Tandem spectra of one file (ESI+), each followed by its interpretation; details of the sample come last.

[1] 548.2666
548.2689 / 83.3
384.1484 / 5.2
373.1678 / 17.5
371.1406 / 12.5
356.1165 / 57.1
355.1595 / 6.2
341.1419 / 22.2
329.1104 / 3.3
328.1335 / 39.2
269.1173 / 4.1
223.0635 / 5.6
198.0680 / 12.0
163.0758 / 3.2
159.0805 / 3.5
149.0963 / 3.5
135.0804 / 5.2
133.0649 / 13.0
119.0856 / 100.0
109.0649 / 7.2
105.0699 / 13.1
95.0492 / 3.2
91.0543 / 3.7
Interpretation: By mass alone: 119.0856 C9H11+, 109.0649 C7H9O+, 105.0699 C8H9+. Formula candidates: C29H42NO7S+ (score 0.16, explains 97%). RT = 392 s

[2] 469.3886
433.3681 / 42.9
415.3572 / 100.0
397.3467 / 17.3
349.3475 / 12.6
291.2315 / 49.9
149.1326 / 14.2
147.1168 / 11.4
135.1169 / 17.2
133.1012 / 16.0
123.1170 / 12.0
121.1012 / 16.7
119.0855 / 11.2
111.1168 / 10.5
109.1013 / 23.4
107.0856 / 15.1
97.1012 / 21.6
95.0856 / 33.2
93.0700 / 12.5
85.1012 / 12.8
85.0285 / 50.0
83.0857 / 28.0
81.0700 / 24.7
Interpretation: Precursor loses 2 H2O to 433.3681, 3 H2O to 415.3572. Main product ions: 433.3681 C28H49O3+, 415.3572 C28H47O2+, 85.0285 C4H5O2+. Best ion formula, uncertain: C28H53O5+. (p = 0.71). RT = 401 s

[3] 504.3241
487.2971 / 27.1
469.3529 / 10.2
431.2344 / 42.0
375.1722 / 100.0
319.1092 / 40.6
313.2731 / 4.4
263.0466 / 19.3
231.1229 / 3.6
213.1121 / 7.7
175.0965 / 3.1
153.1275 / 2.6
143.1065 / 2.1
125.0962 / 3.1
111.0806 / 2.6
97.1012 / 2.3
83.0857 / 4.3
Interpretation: Precursor loses NH3 to 487.2971. Peaks explained: 431.2344 C25H36O4P+, 375.1722 C21H28O4P+, 319.1092 C17H20O4P+. [M+NH4]+ of C29H43O4P; best candidate, uncertain: CC(C)(C)c1cc2c(c(C(C)(C)C)c1)OP(=O)(O)Oc1c(cc(C(C)(C)C)cc1C(C)(C)C)C2. (p = 0.62). RT = 401 s.
Chance of each structure for C29H43O4P [M+NH4]+: CC(C)(C)c1cc2c(c(C(C)(C)C)c1)OP(=O)(O)Oc1c(cc(C(C)(C)C)cc1C(C)(C)C)C2 62%; not listed 38%

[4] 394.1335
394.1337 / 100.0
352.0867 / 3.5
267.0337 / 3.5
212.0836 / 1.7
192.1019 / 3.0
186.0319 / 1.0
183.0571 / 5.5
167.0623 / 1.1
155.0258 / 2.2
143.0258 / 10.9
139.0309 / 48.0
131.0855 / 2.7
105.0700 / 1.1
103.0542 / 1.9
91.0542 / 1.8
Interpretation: Formula candidates: C21H26Cl2NO2+ (score 0.59, explains 100%). The first would be C21H25Cl2NO2 as [M+H]+. If C21H26Cl2NO2+: peaks explained: 267.0337 C14H13Cl2O+, 183.0571 C10H12ClO+, 143.0258 C7H8ClO+, 139.0309 C8H8Cl+. RT = 406 s

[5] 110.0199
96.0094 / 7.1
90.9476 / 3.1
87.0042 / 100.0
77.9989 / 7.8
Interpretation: Reads as magnesium adduct ion (MgC2H4N3O+). (p = 0.92). RT = 398 s

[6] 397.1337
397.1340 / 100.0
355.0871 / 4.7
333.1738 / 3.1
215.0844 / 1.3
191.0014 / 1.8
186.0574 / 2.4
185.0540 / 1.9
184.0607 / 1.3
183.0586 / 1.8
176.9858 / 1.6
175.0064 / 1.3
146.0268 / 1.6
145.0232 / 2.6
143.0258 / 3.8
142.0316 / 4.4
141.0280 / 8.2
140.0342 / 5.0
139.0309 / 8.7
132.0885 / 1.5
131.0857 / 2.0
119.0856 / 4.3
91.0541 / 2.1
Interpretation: Precursor loses C3H6 to 355.0871. By mass alone: 140.0342 C6H6NO3+, 131.0857 C10H11+, 119.0856 C9H11+, 91.0541 C7H7+. RT = 399 s

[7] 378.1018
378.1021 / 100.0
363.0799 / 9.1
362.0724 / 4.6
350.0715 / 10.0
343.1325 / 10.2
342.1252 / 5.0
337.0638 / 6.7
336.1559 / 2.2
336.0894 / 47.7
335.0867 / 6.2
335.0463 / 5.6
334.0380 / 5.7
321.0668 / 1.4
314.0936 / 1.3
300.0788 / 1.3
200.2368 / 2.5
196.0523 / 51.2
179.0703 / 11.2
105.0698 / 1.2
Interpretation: Precursor loses C2H4 to 350.0715. Formula candidates: C18H18ClFN3O3+ (score 0.30, explains 85%). RT = 394 s

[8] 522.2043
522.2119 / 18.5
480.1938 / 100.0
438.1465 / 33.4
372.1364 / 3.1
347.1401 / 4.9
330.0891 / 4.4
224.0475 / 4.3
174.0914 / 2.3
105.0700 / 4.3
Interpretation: Precursor loses C2H2O to 480.1938. Formula candidates: C29H33NO6P+ (score 0.19, explains 100%). RT = 393 s

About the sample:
Organism or sample type: Homo sapiens
Acquired on: Q Exactive
Material: tooth powder
Method: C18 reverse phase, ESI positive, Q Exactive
Clinical group: no disease reported
Extract: methanol-water (1:1)
Study: phase2 1000 teeth
